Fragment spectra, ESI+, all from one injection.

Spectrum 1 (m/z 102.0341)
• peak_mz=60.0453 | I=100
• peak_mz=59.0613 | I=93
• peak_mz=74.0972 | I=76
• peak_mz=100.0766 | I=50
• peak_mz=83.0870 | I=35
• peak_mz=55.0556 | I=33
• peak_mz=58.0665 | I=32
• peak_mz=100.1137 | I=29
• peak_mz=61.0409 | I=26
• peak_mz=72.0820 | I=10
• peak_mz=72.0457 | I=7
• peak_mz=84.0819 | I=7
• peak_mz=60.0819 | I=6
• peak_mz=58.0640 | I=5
Not annotated. It comes off at 56 s.

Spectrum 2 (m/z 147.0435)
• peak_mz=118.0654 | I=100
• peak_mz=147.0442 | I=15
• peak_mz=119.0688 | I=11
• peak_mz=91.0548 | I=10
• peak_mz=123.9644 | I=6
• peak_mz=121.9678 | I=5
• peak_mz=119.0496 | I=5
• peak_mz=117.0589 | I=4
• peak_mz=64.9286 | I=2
Best ion formula, uncertain: C9H7O2+. Some main peaks are unassigned, so the spectrum may be mixed. It comes off at 226 s.

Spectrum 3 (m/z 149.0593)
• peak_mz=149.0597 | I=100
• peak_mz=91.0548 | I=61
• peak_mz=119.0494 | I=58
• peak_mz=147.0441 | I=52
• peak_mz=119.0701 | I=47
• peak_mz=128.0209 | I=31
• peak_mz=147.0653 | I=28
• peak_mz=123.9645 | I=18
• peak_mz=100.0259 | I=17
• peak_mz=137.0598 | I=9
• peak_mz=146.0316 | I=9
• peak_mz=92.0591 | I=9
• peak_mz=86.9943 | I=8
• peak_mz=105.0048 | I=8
Neutral losses: CH2O to 119.0494. Tentative formulas, best first: C9H9O2+ (35% of fragment height). Under C9H9O2+: main product ions: 119.0494 C8H7O+, 91.0548 C7H7+. It comes off at 226 s.

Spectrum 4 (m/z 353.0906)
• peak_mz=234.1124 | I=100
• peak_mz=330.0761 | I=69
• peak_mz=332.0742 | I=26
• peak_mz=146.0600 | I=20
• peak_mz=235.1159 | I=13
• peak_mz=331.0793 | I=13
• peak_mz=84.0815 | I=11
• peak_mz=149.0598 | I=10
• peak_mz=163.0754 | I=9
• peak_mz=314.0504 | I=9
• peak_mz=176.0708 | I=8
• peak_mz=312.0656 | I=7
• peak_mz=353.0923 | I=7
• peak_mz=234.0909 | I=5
Likely calcium adduct ion: CaC16H20NO4Na+. Estimated probability 0.52. It comes off at 227 s.

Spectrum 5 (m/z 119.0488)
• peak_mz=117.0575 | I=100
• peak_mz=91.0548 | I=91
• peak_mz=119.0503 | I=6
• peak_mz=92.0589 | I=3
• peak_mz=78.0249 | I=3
Best ion formula, uncertain: C8H7O+. May be an in-source fragment. It comes off at 227 s.

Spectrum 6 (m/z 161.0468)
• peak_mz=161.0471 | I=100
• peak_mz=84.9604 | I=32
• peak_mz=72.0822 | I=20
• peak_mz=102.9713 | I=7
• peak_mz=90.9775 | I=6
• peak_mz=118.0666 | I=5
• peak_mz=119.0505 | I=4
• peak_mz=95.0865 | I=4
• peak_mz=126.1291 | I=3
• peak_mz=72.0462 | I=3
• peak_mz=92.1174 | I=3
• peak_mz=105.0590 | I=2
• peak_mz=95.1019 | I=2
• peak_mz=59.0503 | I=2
By mass alone: 59.0503 C3H7O+. It comes off at 228 s.

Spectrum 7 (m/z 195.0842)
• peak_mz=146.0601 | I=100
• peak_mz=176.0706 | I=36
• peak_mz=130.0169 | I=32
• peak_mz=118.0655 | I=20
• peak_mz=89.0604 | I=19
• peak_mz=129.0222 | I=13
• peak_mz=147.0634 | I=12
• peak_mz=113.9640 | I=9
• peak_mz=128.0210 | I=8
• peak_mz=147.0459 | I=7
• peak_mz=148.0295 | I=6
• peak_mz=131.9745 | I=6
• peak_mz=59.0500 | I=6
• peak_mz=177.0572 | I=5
By mass alone: 59.0500 C3H7O+. It comes off at 232 s.

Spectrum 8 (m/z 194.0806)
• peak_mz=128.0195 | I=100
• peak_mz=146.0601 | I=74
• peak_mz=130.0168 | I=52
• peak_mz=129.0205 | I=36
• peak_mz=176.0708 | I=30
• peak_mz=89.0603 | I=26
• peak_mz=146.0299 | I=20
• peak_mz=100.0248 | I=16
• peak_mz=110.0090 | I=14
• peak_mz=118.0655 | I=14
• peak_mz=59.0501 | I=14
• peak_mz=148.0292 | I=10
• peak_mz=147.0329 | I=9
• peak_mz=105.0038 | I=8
Best ion formula, uncertain: C10H12NO3+. Some main peaks are unassigned, so the spectrum may be mixed. It comes off at 235 s.

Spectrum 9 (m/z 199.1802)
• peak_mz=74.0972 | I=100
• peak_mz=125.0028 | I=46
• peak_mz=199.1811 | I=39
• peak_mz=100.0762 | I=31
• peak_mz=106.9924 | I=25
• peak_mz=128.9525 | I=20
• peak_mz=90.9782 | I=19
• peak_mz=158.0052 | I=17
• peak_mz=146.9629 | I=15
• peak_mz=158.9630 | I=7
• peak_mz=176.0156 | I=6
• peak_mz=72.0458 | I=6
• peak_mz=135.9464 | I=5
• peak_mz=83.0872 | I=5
Likely formula C11H22N2O ([M+H]+, ion C11H23N2O+). It comes off at 524 s.

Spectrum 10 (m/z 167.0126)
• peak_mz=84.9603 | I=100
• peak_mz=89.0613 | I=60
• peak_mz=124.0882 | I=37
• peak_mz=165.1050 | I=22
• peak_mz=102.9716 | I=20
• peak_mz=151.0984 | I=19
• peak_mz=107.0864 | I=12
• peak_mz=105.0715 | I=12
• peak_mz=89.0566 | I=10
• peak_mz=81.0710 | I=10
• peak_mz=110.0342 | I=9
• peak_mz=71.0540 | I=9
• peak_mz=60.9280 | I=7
Likely calcium adduct ion: CaC5H7N2O2+. This scan alone may not settle the call. Estimated probability 0.85. It comes off at 680 s.

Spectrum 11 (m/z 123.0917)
• peak_mz=123.0931 | I=100 | assignment=C7H11N2+ (precursor)
• peak_mz=83.0610 | I=16 | assignment=C4H7N2+ (C3H4 lost)
• peak_mz=107.0744 | I=3
• peak_mz=92.1185 | I=2
Likely formula C7H10N2 ([M+H]+, ion C7H11N2+). Estimated probability 0.75. It comes off at 703 s.

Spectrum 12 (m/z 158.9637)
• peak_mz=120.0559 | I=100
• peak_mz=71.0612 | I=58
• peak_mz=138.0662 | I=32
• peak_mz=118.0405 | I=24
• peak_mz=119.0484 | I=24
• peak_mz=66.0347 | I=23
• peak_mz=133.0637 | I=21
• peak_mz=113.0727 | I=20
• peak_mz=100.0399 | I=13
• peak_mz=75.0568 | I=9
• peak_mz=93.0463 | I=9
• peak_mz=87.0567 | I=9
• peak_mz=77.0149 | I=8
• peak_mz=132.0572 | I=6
Unknown. It comes off at 720 s.

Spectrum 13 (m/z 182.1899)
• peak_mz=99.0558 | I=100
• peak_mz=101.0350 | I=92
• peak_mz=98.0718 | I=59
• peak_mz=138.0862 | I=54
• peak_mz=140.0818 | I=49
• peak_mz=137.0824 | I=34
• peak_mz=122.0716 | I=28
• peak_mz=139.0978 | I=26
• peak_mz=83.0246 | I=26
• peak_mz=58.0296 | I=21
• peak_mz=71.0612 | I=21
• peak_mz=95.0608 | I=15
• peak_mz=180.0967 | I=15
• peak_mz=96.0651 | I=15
Best ion formula, uncertain: C12H24N+. Some main peaks are unassigned, so the spectrum may be mixed. It comes off at 720 s.

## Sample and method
Study organism: Law enforcement seizures, Powder
Sample: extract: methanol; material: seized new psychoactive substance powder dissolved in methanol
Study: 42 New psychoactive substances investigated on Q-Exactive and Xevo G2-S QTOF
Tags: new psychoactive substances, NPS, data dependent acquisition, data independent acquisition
